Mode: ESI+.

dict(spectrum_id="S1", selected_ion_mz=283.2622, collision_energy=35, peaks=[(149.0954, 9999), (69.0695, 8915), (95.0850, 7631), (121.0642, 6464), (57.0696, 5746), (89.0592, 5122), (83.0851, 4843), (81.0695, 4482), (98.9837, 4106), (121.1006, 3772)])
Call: Ion formula C18H35O2+; adduct and structure open. May be an in-source fragment. Retention time: 107 s.

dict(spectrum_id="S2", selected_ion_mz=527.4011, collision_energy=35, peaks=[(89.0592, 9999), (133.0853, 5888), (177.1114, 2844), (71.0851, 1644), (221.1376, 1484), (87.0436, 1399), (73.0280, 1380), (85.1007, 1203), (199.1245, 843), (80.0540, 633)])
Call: Likely multiply charged ion. Another ion of the same compound would help confirm this. Retention time: 108 s.

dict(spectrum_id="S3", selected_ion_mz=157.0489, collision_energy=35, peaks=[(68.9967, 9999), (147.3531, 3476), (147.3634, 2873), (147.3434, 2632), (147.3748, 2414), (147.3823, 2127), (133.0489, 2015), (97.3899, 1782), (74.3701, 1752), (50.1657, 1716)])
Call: Likely formula C7H8O4 ([M+H]+, ion C7H9O4+). Some main peaks are unassigned, so the spectrum may be mixed. Retention time: 108 s.

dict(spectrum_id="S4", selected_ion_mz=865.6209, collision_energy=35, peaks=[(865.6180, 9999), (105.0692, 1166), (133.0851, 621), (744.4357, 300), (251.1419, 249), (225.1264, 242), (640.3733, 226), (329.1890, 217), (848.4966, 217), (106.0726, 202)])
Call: Not annotated. The spectrum may be mixed. Retention time: 108 s.

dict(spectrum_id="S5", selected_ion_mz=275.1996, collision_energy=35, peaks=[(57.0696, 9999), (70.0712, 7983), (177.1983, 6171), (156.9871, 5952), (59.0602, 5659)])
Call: Ion formula probably C18H27O2+. Some main peaks are unassigned, so the spectrum may be mixed. Retention time: 109 s.

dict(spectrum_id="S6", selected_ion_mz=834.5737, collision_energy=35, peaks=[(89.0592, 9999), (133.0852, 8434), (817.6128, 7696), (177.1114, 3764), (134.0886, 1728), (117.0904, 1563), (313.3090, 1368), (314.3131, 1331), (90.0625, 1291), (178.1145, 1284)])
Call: No confident match or formula. Retention time: 110 s.

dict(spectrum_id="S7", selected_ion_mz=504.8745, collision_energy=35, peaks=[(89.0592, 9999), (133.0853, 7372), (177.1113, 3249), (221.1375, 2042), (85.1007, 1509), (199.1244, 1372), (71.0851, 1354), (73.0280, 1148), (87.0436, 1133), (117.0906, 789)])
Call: Unknown. The spectrum may be mixed. Retention time: 110 s.

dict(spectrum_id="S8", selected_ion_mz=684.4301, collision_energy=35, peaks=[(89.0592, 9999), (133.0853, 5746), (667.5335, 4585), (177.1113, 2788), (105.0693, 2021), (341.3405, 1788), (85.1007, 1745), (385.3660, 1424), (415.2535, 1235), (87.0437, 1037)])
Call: Unassigned. Retention time: 111 s.

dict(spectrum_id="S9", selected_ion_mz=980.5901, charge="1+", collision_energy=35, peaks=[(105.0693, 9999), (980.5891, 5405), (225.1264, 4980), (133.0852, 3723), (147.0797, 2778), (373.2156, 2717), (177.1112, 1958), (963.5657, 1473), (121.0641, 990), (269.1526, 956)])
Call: No annotation. Retention time: 111 s.

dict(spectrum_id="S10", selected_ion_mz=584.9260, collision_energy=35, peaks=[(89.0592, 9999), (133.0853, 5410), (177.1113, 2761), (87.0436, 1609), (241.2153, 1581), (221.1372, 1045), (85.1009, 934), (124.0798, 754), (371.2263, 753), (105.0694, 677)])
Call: Likely multiply charged ion. Another ion of the same compound would help confirm this. The spectrum may be mixed. Retention time: 111 s.

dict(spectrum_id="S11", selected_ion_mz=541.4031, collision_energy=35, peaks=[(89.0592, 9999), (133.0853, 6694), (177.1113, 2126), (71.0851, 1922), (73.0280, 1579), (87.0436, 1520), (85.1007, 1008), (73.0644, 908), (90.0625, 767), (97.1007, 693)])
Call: No confident match or formula. Retention time: 111 s.

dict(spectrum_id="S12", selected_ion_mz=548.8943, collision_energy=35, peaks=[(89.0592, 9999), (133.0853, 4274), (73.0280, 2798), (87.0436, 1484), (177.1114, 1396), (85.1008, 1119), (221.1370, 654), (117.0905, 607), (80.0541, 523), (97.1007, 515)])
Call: No confident match or formula. Retention time: 112 s.

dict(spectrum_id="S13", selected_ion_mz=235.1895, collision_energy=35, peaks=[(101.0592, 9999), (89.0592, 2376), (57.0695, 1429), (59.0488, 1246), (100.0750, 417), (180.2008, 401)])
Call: Likely formula C12H26O4 ([M+H]+, ion C12H27O4+). Retention time: 112 s.

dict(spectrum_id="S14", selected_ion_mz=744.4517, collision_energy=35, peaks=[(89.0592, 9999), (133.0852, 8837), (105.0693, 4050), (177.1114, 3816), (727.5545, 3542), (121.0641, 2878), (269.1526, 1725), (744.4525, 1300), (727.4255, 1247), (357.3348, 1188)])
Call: Likely formula C38H62O13 ([M+NH4]+, ion C38H66NO13+). A better scan would help confirm this. The spectrum may be mixed. Retention time: 112 s.
Candidates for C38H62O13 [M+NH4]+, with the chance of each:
- CC(c1ccccc1)c1ccc(OCCOCCOCCOCCOCCOCCOCCOCCOCCOCCOCCOCCO)cc1 (in silico) 0.10
- OCCOCCOCCOCCOCCOCCOCCOCCOCCOCCOCCOCCOc1ccc(CCc2ccccc2)cc1 (in silico) 0.04
- other 0.86

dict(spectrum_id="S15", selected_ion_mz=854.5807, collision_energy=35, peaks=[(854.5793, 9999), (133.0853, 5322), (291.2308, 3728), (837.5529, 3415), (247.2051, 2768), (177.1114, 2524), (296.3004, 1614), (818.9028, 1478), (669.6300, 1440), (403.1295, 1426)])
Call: Losses from the precursor: NH3 to 837.5529. Ion formula probably C43H84NO15+. A better scan would help confirm this. Retention time: 113 s.

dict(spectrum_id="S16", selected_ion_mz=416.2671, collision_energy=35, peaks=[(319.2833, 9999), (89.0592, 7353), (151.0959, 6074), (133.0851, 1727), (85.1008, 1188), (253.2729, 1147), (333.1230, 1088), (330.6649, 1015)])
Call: Main product ions: 319.2833 C18H39O4+, 151.0959 C6H15O4+, 89.0592 C4H9O2+. Tentatively 2-[2-(2-dodecoxyethoxy)ethoxy]ethyl hydrogen sulfate, CCCCCCCCCCCCOCCOCCOCCOS(=O)(=O)O or a related isomer (C18H38O7S, [M+NH4]+). Class: Organic sulfuric acids and derivatives. Retention time: 113 s.
Candidates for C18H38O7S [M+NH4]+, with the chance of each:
- 2-[2-(2-dodecoxyethoxy)ethoxy]ethyl hydrogen sulfate, CCCCCCCCCCCCOCCOCCOCCOS(=O)(=O)O 0.69
- other 0.31

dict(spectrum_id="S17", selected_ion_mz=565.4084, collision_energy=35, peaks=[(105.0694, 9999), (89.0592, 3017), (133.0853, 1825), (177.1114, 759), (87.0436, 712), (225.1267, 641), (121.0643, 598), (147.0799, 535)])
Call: Likely multiply charged ion. Another ion of the same compound would help confirm this. The spectrum may be mixed. Retention time: 113 s.

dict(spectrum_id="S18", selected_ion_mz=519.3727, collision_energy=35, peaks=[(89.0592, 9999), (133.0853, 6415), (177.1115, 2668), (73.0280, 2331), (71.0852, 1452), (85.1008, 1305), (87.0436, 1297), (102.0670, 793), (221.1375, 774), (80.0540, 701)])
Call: Ranked ion formulas (unconfirmed): C25H51N4O7+ (score 0.09, explains 82%). The spectrum may be mixed. Retention time: 114 s.

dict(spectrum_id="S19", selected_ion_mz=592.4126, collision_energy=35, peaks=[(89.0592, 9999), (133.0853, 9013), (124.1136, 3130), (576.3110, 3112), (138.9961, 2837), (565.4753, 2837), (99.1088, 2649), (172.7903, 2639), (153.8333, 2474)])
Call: Unassigned. Retention time: 114 s.

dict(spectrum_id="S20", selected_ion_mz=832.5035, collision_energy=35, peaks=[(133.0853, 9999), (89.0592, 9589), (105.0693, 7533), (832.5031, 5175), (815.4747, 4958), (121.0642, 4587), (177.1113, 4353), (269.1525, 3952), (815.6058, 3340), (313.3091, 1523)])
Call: Losses from the precursor: NH3 to 815.4747. Likely formula C42H70O15 ([M+NH4]+, ion C42H74NO15+). The spectrum may be mixed. Retention time: 115 s.

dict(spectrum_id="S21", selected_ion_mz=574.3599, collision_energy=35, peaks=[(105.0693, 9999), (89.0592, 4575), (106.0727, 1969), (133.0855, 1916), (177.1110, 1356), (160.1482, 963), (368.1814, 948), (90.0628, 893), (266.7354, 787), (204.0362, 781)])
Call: Ion formula probably C26H56NO10S+. Another ion of the same compound would help confirm this. Retention time: 115 s.

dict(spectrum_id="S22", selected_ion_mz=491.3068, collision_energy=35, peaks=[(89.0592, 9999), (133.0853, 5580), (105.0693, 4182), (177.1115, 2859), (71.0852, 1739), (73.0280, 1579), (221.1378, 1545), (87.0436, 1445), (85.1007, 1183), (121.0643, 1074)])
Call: Likely multiply charged ion. Another ion of the same compound would help confirm this. The spectrum may be mixed. Retention time: 116 s.

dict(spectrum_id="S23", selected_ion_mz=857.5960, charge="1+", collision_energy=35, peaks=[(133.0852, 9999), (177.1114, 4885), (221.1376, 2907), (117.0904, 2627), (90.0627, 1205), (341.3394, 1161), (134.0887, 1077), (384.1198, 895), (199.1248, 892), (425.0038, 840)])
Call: No annotation. The spectrum may be mixed. Retention time: 116 s.

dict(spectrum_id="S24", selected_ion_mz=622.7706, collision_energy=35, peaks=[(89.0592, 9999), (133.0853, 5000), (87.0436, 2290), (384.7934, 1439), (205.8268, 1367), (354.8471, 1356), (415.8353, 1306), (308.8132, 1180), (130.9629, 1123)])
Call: Unknown. The spectrum may be mixed. Retention time: 120 s.

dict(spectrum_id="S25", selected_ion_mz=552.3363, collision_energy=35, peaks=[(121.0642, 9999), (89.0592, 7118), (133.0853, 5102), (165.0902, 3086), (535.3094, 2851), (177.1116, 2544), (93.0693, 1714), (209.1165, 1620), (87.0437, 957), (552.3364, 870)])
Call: Losses from the precursor: NH3 to 535.3094. Main product ions: 165.0902 C10H13O2+, 133.0853 C6H13O3+, 121.0642 C8H9O+, 89.0592 C4H9O2+. Likely OCCOCCOCCOCCOCCOCCOCCOCCOCCOCCOc1ccccc1 (C26H46O11, [M+NH4]+). Class: Phenol ethers. Retention time: 120 s.
Candidates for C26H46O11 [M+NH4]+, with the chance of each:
- OCCOCCOCCOCCOCCOCCOCCOCCOCCOCCOc1ccccc1 0.73
- other 0.27

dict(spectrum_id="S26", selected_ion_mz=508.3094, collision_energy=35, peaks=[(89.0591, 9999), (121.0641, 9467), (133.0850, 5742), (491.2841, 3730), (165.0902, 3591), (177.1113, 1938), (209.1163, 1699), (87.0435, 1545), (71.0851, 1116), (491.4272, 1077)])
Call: Main product ions: 491.2841 C24H43O10+, 177.1113 C8H17O4+, 165.0902 C10H13O2+, 133.0850 C6H13O3+, 121.0641 C8H9O+, 89.0591 C4H9O2+. Likely OCCOCCOCCOCCOCCOCCOCCOCCOCCOc1ccccc1 (C24H42O10, [M+NH4]+). Retention time: 120 s.
Candidates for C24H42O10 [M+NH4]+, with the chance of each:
- OCCOCCOCCOCCOCCOCCOCCOCCOCCOc1ccccc1 0.75
- other 0.25

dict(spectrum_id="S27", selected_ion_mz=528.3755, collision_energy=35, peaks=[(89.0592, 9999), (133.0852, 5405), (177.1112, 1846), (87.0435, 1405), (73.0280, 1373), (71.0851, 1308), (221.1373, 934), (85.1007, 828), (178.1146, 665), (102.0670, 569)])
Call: No annotation. The spectrum may be mixed. Retention time: 121 s.

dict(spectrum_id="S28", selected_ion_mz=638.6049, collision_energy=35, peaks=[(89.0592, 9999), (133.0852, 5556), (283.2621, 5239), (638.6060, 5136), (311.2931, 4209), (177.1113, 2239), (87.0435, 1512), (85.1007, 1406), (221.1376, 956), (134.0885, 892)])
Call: Unassigned. The spectrum may be mixed. Retention time: 122 s.

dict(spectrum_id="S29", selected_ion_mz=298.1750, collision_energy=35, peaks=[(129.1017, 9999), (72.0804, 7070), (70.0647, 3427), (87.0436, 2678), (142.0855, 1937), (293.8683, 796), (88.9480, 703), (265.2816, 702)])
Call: Ion formula probably C14H24N3O4+. Retention time: 123 s.

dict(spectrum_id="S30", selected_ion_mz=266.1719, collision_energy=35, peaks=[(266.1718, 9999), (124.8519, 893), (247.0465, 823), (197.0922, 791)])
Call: Ion formula C13H25NNaO3+; adduct and structure open. Another ion of the same compound would help confirm this. Retention time: 123 s.

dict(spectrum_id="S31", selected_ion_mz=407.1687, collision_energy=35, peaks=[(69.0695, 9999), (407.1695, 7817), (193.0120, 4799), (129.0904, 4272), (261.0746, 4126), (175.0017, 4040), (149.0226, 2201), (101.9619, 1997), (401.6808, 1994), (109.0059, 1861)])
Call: Assigned ions: 193.0120 C9H5O5+, 129.0904 C7H13O2+, 69.0695 C5H9+. Ion formula probably C21H27O8+. Retention time: 123 s.
Candidates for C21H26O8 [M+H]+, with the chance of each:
- 4-[4-(2-methylprop-2-enoyloxy)octoxycarbonyl]phthalic acid, C=C(C)C(=O)OC(CCCC)CCCOC(=O)c1ccc(C(=O)O)c(C(=O)O)c1 0.14
- 3-(8-prop-2-enoyloxynonoxycarbonyl)phthalic acid, C=CC(=O)OC(C)CCCCCCCOC(=O)c1cccc(C(=O)O)c1C(=O)O 0.12
- 3-[4-(2-methylprop-2-enoyloxy)octoxycarbonyl]phthalic acid, C=C(C)C(=O)OC(CCCC)CCCOC(=O)c1cccc(C(=O)O)c1C(=O)O 0.07
- 4-[8-(2-methylprop-2-enoyloxy)octoxycarbonyl]phthalic acid, C=C(C)C(=O)OCCCCCCCCOC(=O)c1ccc(C(=O)O)c(C(=O)O)c1 0.06
- other 0.61

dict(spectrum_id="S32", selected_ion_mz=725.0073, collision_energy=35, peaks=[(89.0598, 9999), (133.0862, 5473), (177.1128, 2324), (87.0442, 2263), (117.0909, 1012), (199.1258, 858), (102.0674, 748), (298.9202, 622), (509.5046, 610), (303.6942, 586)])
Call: No confident match or formula. Retention time: 123 s.

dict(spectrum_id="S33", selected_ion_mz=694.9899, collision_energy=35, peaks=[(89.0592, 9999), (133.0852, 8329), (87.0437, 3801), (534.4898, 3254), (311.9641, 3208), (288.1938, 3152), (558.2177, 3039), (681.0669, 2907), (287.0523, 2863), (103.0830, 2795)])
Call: Likely multiply charged ion. Another ion of the same compound would help confirm this. Retention time: 124 s.

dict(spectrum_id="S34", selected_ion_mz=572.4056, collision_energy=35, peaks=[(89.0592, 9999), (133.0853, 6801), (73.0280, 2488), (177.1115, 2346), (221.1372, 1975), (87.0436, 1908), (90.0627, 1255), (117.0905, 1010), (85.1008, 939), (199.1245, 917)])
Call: Unknown. Retention time: 124 s.

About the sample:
Organism: Homo sapiens
MS platform: Obitrap ID-X Tribrid
Material: tibial bone
Time: 834 days post-mortem
Decomposition stage: Skeletonised
Clinical group: deceased body donor
Method: HILIC, positive ESI, metabolomics
Project: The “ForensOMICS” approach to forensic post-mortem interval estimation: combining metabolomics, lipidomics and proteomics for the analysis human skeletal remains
